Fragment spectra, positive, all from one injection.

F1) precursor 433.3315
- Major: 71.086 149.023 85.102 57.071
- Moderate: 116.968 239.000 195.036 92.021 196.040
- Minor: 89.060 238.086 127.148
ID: Likely formula C27H44O4 ([M+H]+, ion C27H45O4+). Likely class: Benzene and substituted derivatives. It comes off at 18.8 min.
Peak assignments: 149.023: C8H5O3+ | 127.148: C9H19+ | 85.102: C6H13+ | 71.086: C5H11+ | 57.071: C4H9+
Chance of each structure for C27H44O4 [M+H]+: 14% CC(C)CCCCCCCOC(=O)c1ccccc1C(=O)OCCCCCCC(C)C | 9% 2-O-decyl 1-O-nonyl benzene-1,2-dicarboxylate, CCCCCCCCCCOC(=O)c1ccccc1C(=O)OCCCCCCCCC | 77% something else

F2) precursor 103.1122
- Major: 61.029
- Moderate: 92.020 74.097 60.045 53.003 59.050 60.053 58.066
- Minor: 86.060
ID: By mass alone: 59.050 C3H7O+. It comes off at 18.9 min.

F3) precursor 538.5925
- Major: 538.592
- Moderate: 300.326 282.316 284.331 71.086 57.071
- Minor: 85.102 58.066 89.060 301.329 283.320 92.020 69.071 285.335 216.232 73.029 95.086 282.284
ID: Likely formula C36H76NO ([M]+, ion C36H76NO+). It comes off at 19.0 min.
Peak assignments: 538.592: C36H76NO+ precursor | 284.331: C19H42N+ | 282.316: C19H40N+ | 216.232: C13H30NO+ | 95.086: C7H11+ | 85.102: C6H13+ | 71.086: C5H11+ | 69.071: C5H9+ | 58.066: C3H8N+ | 57.071: C4H9+
Chance of each structure for C36H76NO [M]+: 13% CCCCCCCCCCCCCCCCC[N+](C)(C)CC(O)CCCCCCCCCCCCCCC (in silico) | 87% something else

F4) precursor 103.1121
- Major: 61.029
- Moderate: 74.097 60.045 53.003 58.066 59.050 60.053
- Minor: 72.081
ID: By mass alone: 59.050 C3H7O+, 58.066 C3H8N+. It comes off at 19.0 min.

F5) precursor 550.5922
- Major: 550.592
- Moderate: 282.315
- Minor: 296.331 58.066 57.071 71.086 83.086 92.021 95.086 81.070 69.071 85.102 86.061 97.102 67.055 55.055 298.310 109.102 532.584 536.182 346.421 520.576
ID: Ion formula C37H76NO+; adduct and structure open. It comes off at 18.7 min.
Peak assignments: 550.592: C37H76NO+ precursor | 532.584: C37H74N+ (H2O lost) | 109.102: C8H13+ | 97.102: C7H13+ | 95.086: C7H11+ | 86.061: C4H8NO+ | 85.102: C6H13+ | 83.086: C6H11+ | 81.070: C6H9+ | 71.086: C5H11+ | 69.071: C5H9+ | 67.055: C5H7+ | 58.066: C3H8N+ | 57.071: C4H9+ | 55.055: C4H7+

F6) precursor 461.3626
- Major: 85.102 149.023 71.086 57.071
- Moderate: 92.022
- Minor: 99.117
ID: [M+H]+ of C29H48O4; a weak lead is CC(C)CCCCCCCCOC(=O)c1ccccc1C(=O)OCCCCCCCC(C)C or something close to it. It comes off at 19.0 min.
Peak assignments: 149.023: C8H5O3+ | 99.117: C7H15+ | 85.102: C6H13+ | 71.086: C5H11+ | 57.071: C4H9+
Chance of each structure for C29H48O4 [M+H]+: 16% CC(C)CCCCCCCCOC(=O)c1ccccc1C(=O)OCCCCCCCC(C)C | 8% 1-O-decyl 2-O-undecyl benzene-1,2-dicarboxylate, CCCCCCCCCCCOC(=O)c1ccccc1C(=O)OCCCCCCCCCC | 5% CC(C)CCCCCCCCCCOC(=O)c1ccccc1C(=O)OCCCCCC(C)C | 4% 1-O-decyl 2-O-(9-methyldecyl) benzene-1,2-dicarboxylate, CCCCCCCCCCOC(=O)c1ccccc1C(=O)OCCCCCCCCC(C)C | 3% 2-O-(8-methylnonyl) 1-O-undecyl benzene-1,2-dicarboxylate, CCCCCCCCCCCOC(=O)c1ccccc1C(=O)OCCCCCCCC(C)C | 64% something else

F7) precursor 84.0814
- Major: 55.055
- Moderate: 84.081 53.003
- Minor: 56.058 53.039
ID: Ion formula probably C5H10N+. It comes off at 19.0 min.
Peak assignments: 84.081: C5H10N+ precursor | 55.055: C4H7+ (CH3N lost) | 53.039: C4H5+ (CH5N lost)

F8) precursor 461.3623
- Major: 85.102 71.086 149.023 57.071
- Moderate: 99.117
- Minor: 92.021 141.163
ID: [M+H]+ of C29H48O4; a weak lead is CC(C)CCCCCCCCOC(=O)c1ccccc1C(=O)OCCCCCCCC(C)C or something close to it. It comes off at 18.8 min.
Peak assignments: 149.023: C8H5O3+ | 141.163: C10H21+ | 99.117: C7H15+ | 85.102: C6H13+ | 71.086: C5H11+ | 57.071: C4H9+
Chance of each structure for C29H48O4 [M+H]+: 16% CC(C)CCCCCCCCOC(=O)c1ccccc1C(=O)OCCCCCCCC(C)C | 8% 1-O-decyl 2-O-undecyl benzene-1,2-dicarboxylate, CCCCCCCCCCCOC(=O)c1ccccc1C(=O)OCCCCCCCCCC | 5% CC(C)CCCCCCCCCCOC(=O)c1ccccc1C(=O)OCCCCCC(C)C | 4% 1-O-decyl 2-O-(9-methyldecyl) benzene-1,2-dicarboxylate, CCCCCCCCCCOC(=O)c1ccccc1C(=O)OCCCCCCCCC(C)C | 3% 2-O-(8-methylnonyl) 1-O-undecyl benzene-1,2-dicarboxylate, CCCCCCCCCCCOC(=O)c1ccccc1C(=O)OCCCCCCCC(C)C | 64% something else

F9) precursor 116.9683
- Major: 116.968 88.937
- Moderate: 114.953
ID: Reads as inorganic or metal-containing ion. It comes off at 19.2 min.

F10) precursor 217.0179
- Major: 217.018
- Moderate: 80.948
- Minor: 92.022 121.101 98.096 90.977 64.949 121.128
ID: Reads as inorganic or metal-containing ion. This scan alone may not settle the call. It comes off at 19.2 min.

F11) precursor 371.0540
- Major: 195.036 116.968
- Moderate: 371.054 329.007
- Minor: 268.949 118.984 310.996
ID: Reads as metal adduct ion. It comes off at 19.0 min.

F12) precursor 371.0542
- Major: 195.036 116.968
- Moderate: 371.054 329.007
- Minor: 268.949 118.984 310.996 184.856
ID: Reads as metal adduct ion. It comes off at 19.2 min.

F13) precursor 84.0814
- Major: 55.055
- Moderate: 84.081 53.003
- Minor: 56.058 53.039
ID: Ion formula probably C5H10N+. It comes off at 18.9 min.
Peak assignments: 84.081: C5H10N+ precursor | 55.055: C4H7+ (CH3N lost) | 53.039: C4H5+ (CH5N lost)

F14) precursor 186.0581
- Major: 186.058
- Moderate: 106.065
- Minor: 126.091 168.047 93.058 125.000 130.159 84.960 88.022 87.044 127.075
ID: Ion formula probably C8H12NO2S+. This spectrum alone may not be enough to confirm it. It comes off at 18.8 min.
Peak assignments: 186.058: C8H12NO2S+ precursor | 168.047: C8H10NOS+ (H2O lost) | 127.075: C7H11O2+ (CHNS lost) | 126.091: C7H12NO+ (COS lost) | 106.065: C7H8N+ (CH4O2S lost) | 93.058: C6H7N+• | 88.022: C3H6NS+ (C5H6O2 lost) | 87.044: C4H7O2+ (C4H5NS lost)

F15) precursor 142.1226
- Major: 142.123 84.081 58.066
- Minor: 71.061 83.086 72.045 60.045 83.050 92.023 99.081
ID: Likely formula C8H15NO ([M+H]+, ion C8H16NO+). It comes off at 18.7 min.
Peak assignments: 142.123: C8H16NO+ precursor | 99.081: C6H11O+ (C2H5N lost) | 84.081: C5H10N+ (C3H6O lost) | 83.086: C6H11+ (C2H5NO lost) | 83.050: C5H7O+ (C3H9N lost) | 72.045: C3H6NO+ (C5H10 lost) | 60.045: C2H6NO+ (C6H10 lost) | 58.066: C3H8N+ (C5H8O lost)

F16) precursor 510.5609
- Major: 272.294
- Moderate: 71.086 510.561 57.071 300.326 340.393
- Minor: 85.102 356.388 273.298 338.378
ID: Ion formula C34H72NO+; adduct and structure open. It comes off at 19.0 min.

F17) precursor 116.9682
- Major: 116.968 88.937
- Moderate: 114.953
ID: Reads as inorganic or metal-containing ion. It comes off at 19.0 min.

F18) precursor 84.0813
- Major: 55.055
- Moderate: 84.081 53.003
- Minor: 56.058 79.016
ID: Ion formula probably C5H10N+. It comes off at 18.7 min.
Peak assignments: 84.081: C5H10N+ precursor | 55.055: C4H7+ (CH3N lost)

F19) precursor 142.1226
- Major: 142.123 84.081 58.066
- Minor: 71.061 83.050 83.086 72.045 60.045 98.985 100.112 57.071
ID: Likely formula C8H15NO ([M+H]+, ion C8H16NO+). It comes off at 19.2 min.
Peak assignments: 142.123: C8H16NO+ precursor | 100.112: C6H14N+ (C2H2O lost) | 84.081: C5H10N+ (C3H6O lost) | 83.086: C6H11+ (C2H5NO lost) | 83.050: C5H7O+ (C3H9N lost) | 72.045: C3H6NO+ (C5H10 lost) | 60.045: C2H6NO+ (C6H10 lost) | 58.066: C3H8N+ (C5H8O lost) | 57.071: C4H9+ (C4H7NO lost)

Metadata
Sample origin: Homo sapiens
Acquired on: Q-Exactive MS
Study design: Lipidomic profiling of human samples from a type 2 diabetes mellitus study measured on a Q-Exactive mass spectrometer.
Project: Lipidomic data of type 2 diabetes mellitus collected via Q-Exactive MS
